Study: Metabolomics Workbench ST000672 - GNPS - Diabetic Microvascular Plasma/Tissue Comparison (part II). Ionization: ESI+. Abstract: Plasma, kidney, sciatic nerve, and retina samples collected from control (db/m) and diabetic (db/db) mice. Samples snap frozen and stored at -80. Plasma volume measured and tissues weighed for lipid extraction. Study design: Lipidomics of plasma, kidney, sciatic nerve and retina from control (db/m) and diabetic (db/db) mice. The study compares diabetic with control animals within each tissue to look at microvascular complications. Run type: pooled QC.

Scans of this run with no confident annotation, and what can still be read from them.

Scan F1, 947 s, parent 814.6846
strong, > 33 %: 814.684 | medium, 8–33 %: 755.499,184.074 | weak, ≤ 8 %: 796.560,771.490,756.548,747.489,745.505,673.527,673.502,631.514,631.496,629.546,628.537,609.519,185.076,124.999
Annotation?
Ion formula probably C47H94N2O6P+. The selected precursor is its M+1 isotope peak.

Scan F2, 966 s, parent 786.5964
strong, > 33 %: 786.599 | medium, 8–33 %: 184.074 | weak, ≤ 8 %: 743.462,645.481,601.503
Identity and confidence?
Ion formula probably C44H85NO8P+. Likely class: Glycerophospholipids.
Assigned peaks: m/z 786.599 C44H85NO8P+ (precursor); m/z 184.074 C5H15NO4P+

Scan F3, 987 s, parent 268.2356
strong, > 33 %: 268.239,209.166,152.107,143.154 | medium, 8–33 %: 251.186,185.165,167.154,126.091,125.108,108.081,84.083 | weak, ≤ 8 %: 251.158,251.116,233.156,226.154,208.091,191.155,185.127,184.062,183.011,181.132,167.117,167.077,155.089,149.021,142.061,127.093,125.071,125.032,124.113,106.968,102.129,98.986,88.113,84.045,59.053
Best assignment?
By mass alone: 143.154 C8H19N2+, 102.129 C6H16N+, 88.113 C5H14N+.

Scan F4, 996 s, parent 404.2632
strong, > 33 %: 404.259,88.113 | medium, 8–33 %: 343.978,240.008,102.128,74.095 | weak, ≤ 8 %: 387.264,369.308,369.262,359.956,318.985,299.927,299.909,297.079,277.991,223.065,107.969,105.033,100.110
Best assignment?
By mass alone: 102.128 C6H16N+, 74.095 C4H12N+.

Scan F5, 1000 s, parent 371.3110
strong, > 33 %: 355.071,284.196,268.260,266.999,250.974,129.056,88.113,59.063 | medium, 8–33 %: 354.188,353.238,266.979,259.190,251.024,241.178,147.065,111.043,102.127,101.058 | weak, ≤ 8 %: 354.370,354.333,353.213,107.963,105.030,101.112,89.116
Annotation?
By mass alone: 129.056 C6H9O3+, 102.127 C6H16N+, 88.113 C5H14N+.

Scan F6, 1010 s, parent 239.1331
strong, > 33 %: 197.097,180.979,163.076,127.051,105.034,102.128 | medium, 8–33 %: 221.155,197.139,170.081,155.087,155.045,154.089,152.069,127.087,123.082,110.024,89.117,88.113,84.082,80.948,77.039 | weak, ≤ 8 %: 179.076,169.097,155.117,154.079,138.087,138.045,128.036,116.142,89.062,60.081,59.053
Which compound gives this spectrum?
By mass alone: 84.082 C5H10N+, 77.039 C6H5+. Possible markers: 84.082 (lysine or pipecolate immonium).

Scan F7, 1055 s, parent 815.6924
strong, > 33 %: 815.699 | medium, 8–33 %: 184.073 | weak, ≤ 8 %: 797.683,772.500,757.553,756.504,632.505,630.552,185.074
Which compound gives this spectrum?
A weak lead: SM 42:2;O2, C47H93N2O6P, [M+H]+. The selected precursor is its M+2 isotope peak.

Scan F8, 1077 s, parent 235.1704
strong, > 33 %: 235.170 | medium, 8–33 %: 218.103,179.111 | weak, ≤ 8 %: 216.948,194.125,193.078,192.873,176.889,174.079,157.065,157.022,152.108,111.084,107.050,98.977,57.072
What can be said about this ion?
Ion formula probably C15H23O2+. This scan alone may not settle the call.

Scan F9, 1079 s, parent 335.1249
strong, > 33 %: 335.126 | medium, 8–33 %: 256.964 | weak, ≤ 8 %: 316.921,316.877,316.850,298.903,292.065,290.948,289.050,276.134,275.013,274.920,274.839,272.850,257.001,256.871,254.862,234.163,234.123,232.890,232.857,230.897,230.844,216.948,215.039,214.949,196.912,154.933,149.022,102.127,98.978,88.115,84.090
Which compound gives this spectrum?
Composition C19H20NaO4+; not identified further. This ion alone may not settle the call.

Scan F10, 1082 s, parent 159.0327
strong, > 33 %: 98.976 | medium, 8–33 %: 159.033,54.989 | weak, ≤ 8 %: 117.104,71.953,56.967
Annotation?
Reads as inorganic or metal-containing ion.

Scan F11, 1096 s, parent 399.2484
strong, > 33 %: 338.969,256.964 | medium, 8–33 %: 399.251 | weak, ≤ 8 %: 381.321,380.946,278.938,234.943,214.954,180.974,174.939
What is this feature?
Ion formula probably C18H40O7P+. Much of the strong signal is not assigned to this ion.

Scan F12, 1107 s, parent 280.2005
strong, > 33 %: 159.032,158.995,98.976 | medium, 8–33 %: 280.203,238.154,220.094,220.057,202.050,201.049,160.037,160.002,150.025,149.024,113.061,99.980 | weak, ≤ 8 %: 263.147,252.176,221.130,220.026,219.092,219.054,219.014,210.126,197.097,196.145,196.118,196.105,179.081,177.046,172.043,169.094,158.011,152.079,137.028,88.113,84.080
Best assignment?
Neutral losses: C3H6 to 238.154. By mass alone: 113.061 C6H9O2+.

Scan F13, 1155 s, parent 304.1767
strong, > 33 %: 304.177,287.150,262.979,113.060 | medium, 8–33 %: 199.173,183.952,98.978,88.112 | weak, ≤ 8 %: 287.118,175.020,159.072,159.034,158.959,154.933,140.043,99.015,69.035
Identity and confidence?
[M+NH4]+ of C14H22O6, probably C=C(C)C(=O)OCCOCCOCCOC(=O)C(=C)C.
Ranked candidates for C14H22O6 [M+NH4]+: C=C(C)C(=O)OCCOCCOCCOC(=O)C(=C)C, p=0.72; something else, p=0.28
Assigned peaks: m/z 304.177 C14H26NO6+ (precursor); m/z 287.150 C14H23O6+; m/z 113.060 C6H9O2+

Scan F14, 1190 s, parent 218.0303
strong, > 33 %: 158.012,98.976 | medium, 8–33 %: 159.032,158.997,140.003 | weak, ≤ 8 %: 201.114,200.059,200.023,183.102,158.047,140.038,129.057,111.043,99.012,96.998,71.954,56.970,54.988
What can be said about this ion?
Reads as calcium adduct ion (CaC6H12NO5+).
